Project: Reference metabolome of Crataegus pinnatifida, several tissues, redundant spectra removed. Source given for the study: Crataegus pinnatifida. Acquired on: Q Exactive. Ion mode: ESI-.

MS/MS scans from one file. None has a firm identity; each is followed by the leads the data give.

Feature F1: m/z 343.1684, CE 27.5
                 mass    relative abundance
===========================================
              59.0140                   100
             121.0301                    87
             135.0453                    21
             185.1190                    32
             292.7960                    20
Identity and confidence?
Tentative formulas, best first: C17H28O5P- (score 0.19, explains 87%). Fragments with one fitting formula: 59.0140 C2H3O2-.

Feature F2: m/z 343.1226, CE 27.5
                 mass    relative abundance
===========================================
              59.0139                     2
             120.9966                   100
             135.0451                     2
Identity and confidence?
Tentative formulas, best first: C16H23O6S- (score 0.51, explains 100%). If right, neutral C16H24O6S, [M-H]-.

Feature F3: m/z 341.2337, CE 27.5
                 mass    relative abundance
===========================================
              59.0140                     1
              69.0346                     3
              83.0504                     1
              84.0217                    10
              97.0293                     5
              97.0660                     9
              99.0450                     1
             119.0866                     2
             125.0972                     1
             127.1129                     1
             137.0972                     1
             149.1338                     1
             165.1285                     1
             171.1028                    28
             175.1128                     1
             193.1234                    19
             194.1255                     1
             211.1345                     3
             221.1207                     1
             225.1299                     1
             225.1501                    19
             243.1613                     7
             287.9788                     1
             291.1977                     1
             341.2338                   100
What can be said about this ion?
A weak lead: FA 18:2;O3 methyl ester, C19H34O5, [M-H]-. (p = 0.57).
Annotated peaks: 341.2338 C19H33O5- (precursor); 291.1977 C18H27O3-; 243.1613 C13H23O4-; 225.1501 C13H21O3-; 211.1345 C12H19O3-; 193.1234 C12H17O2-; 171.1028 C9H15O3-; 137.0972 C9H13O-; 127.1129 C8H15O-; 125.0972 C8H13O-; 119.0866 C9H11-; 99.0450 C5H7O2-; 97.0660 C6H9O-; 97.0293 C5H5O2-; 69.0346 C4H5O-

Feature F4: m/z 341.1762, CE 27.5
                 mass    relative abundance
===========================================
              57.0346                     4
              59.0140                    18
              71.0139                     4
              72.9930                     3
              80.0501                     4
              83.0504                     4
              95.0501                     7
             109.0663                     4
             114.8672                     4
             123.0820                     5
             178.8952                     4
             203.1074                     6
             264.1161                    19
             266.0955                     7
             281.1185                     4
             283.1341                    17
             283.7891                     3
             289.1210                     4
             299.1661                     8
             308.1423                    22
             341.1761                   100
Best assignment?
Tentative composition C21H25O4-. (p = 0.84).
Annotated peaks: 341.1761 C21H25O4- (precursor); 308.1423 C20H20O3-•; 299.1661 C19H23O3-; 283.1341 C18H19O3-; 281.1185 C18H17O3-; 266.0955 C17H14O3-•; 264.1161 C18H16O2-•; 203.1074 C13H15O2-; 123.0820 C8H11O-; 109.0663 C7H9O-; 95.0501 C6H7O-; 83.0504 C5H7O-; 72.9930 C2HO3-; 71.0139 C3H3O2-; 59.0140 C2H3O2-; 57.0346 C3H5O-

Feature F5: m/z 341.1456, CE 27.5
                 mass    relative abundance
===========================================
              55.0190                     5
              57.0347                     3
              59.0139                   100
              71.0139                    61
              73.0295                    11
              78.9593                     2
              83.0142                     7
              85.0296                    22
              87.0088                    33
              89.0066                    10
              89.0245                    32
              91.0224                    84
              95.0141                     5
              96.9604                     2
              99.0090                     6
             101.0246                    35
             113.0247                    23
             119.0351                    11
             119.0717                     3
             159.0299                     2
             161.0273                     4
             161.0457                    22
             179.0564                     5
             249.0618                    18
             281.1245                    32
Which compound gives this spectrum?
C13H25O10-; most likely C11H22O8 as [M+CH3COO]-. No structure assigned. (p = 0.84).
Annotated peaks: 281.1245 C11H21O8-; 179.0564 C6H11O6-; 161.0457 C6H9O5-; 119.0351 C4H7O4-; 113.0247 C5H5O3-; 101.0246 C4H5O3-; 99.0090 C4H3O3-; 95.0141 C5H3O2-; 89.0245 C3H5O3-; 87.0088 C3H3O3-; 85.0296 C4H5O2-; 83.0142 C4H3O2-; 73.0295 C3H5O2-; 71.0139 C3H3O2-; 59.0139 C2H3O2-; 55.0190 C3H3O-

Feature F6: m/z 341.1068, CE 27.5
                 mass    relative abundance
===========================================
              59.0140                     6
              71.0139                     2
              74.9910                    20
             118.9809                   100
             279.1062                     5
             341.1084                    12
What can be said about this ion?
Tentative formulas, best first: C16H21O6S- (score 0.77, explains 81%). If right, neutral C16H22O6S, [M-H]-. Under C16H21O6S-: main product ions: 279.1062 C15H19O3S-, 118.9809 C3H3O3S-, 74.9910 C2H3OS-, 59.0140 C2H3O2-.

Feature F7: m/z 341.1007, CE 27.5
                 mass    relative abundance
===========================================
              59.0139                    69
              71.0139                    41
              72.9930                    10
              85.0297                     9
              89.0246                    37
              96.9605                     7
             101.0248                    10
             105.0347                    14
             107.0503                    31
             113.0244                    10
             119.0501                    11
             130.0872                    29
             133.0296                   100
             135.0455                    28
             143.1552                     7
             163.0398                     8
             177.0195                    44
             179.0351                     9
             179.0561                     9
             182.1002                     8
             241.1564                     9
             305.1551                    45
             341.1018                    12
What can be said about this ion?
Tentative composition C12H22O9P-. This spectrum alone may not be enough to confirm it. (p = 0.56).
Annotated peaks: 341.1018 C12H22O9P- (precursor); 179.0561 C6H11O6-; 179.0351 C9H7O4-; 177.0195 C9H5O4-; 163.0398 C9H7O3-; 135.0455 C8H7O2-; 133.0296 C8H5O2-; 119.0501 C8H7O-; 113.0244 C5H5O3-; 107.0503 C7H7O-; 105.0347 C7H5O-; 101.0248 C4H5O3-; 89.0246 C3H5O3-; 85.0297 C4H5O2-; 72.9930 C2HO3-; 71.0139 C3H3O2-; 59.0139 C2H3O2-

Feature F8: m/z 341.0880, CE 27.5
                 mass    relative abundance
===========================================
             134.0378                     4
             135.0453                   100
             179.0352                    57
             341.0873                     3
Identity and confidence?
Likely Caffeic acid 3-glucoside, O=C(O)C=Cc1ccc(O)c(OC2OC(CO)C(O)C(O)C2O)c1 or a close isomer (C15H18O9, [M-H]-). Class: Organooxygen compounds. (p = 0.87).
Ranked candidates for C15H18O9 [M-H]-: Glucocaffeic acid, O=C(O)C=Cc1ccc(OC2OC(CO)C(O)C(O)C2O)c(O)c1 (0.10); Caffeic acid hexoside, O=C(C=Cc1ccc(O)c(O)c1)OC1OC(CO)C(O)C(O)C1O (0.10); Caffeic acid 3-glucoside, O=C(O)C=Cc1ccc(O)c(OC2OC(CO)C(O)C(O)C2O)c1 (0.06); other (0.74)
Annotated peaks: 341.0873 C15H17O9- (precursor); 179.0352 C9H7O4-; 135.0453 C8H7O2-

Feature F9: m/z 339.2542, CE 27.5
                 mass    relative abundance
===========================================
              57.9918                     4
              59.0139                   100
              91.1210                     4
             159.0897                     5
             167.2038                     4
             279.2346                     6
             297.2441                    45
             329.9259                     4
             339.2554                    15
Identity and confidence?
[M-H]- of C20H36O4; a weak lead is 8-acetyloxyoctadec-9-enoic acid, CCCCCCCCC=CC(CCCCCCC(=O)O)OC(C)=O or something close to it. Class: Fatty Acyls. (p = 0.52).
Ranked candidates for C20H36O4 [M-H]-: 8-acetyloxyoctadec-9-enoic acid, CCCCCCCCC=CC(CCCCCCC(=O)O)OC(C)=O (0.18); 12-acetyloxyoctadec-9-enoic acid, CCCCCCC(CC=CCCCCCCCC(=O)O)OC(C)=O (0.14); 10-acetyloxyoctadec-8-enoic acid, CCCCCCCCC(C=CCCCCCCC(=O)O)OC(C)=O (0.09); 9-acetyloxyoctadec-12-enoic acid, CCCCCC=CCCC(CCCCCCCC(=O)O)OC(C)=O (0.06); 2-acetyloxyoctadec-9-enoic acid, CCCCCCCCC=CCCCCCCC(OC(C)=O)C(=O)O (0.06); other (0.47)
Annotated peaks: 339.2554 C20H35O4- (precursor); 297.2441 C18H33O3-; 59.0139 C2H3O2-

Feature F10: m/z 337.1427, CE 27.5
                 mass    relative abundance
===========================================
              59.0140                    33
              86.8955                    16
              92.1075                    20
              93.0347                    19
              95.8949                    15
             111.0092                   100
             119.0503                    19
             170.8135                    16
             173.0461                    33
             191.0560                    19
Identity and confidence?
Tentative formulas, best first: C14H26O7P- (score 0.28, explains 68%). Fragments with one fitting formula: 111.0092 C5H3O3-, 93.0347 C6H5O-, 59.0140 C2H3O2-. Commonly read as 93.0347 (phenolate), though other structures fit.

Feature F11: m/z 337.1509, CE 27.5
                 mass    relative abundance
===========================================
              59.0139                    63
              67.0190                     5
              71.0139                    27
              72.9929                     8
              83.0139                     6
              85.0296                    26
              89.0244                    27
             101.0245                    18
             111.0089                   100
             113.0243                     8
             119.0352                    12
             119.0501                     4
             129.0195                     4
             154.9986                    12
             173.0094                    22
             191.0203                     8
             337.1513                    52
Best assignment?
Tentative formulas, best first: C14H25O9- (score 0.80, explains 96%). If right, neutral C12H22O7, [M+CH3COO]-. Under C14H25O9-: peaks explained: 191.0203 C6H7O7-, 173.0094 C6H5O6-, 119.0501 C8H7O-, 119.0352 C4H7O4-, 113.0243 C5H5O3-, 111.0089 C5H3O3-, 101.0245 C4H5O3-, 89.0244 C3H5O3-, 85.0296 C4H5O2-, 83.0139 C4H3O2-, 72.9929 C2HO3-, 71.0139 C3H3O2-, 67.0190 C4H3O-, 59.0139 C2H3O2-.

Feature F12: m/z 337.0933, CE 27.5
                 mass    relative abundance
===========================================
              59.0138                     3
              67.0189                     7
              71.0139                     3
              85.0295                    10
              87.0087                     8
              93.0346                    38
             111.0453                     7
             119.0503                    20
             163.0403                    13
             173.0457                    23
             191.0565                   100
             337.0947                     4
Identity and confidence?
Tentatively O=C(C=Cc1ccc(O)cc1)OC1CC(O)(C(=O)O)CC(O)C1O (C16H18O8, [M-H]-). Class: Organooxygen compounds. (p = 0.60).
Ranked candidates for C16H18O8 [M-H]-: O=C(C=Cc1ccc(O)cc1)OC1CC(O)(C(=O)O)CC(O)C1O (0.60); O=C(C=Cc1ccc(O)cc1)OC1(C(=O)O)CC(O)C(O)C(O)C1 (0.08); 4-P-Coumaroylquinic acid, O=C(C=Cc1ccc(O)cc1)OC1C(O)CC(O)(C(=O)O)CC1O (0.03); other (0.29)
Annotated peaks: 337.0947 C16H17O8- (precursor); 191.0565 C7H11O6-; 173.0457 C7H9O5-; 163.0403 C9H7O3-; 119.0503 C8H7O-; 111.0453 C6H7O2-; 93.0346 C6H5O-; 87.0087 C3H3O3-; 85.0295 C4H5O2-; 67.0189 C4H3O-

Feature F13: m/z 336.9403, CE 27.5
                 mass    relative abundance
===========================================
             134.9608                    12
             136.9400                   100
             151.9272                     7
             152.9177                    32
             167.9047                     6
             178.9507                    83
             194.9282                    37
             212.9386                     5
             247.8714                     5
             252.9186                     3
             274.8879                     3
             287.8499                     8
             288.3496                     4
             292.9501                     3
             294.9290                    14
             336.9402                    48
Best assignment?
Likely inorganic or metal-containing ion. (p = 0.80)

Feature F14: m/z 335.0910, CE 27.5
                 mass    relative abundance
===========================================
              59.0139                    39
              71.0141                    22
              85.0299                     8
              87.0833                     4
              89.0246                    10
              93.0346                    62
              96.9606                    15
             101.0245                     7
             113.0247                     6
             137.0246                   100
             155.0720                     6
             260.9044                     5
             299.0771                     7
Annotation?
Tentative formulas, best first: C12H19N2O7S- (score 0.46, explains 87%); C13H20O8P- (score 0.16, explains 85%). Fragments with one fitting formula: 155.0720 C8H11O3-, 113.0247 C5H5O3-, 101.0245 C4H5O3-, 93.0346 C6H5O-, 89.0246 C3H5O3-, 85.0299 C4H5O2-, 71.0141 C3H3O2-, 59.0139 C2H3O2-. Commonly read as 93.0346 (phenolate), though other structures fit.

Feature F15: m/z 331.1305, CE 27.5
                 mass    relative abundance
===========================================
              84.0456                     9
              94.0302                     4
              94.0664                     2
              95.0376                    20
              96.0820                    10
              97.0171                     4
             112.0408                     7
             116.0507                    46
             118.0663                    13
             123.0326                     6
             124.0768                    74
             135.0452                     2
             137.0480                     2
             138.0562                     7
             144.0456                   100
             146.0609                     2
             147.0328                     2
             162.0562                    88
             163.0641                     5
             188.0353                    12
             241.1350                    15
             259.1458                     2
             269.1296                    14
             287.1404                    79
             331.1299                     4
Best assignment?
Tentative formulas, best first: C17H19N2O5- (score 0.25, explains 100%). Mass differences fit CO2 to 287.1404. Fragments with one fitting formula: 138.0562 C7H8NO2-, 124.0768 C7H10NO-, 118.0663 C8H8N-, 116.0507 C8H6N-, 112.0408 C5H6NO2-, 96.0820 C6H10N-, 84.0456 C4H6NO-.
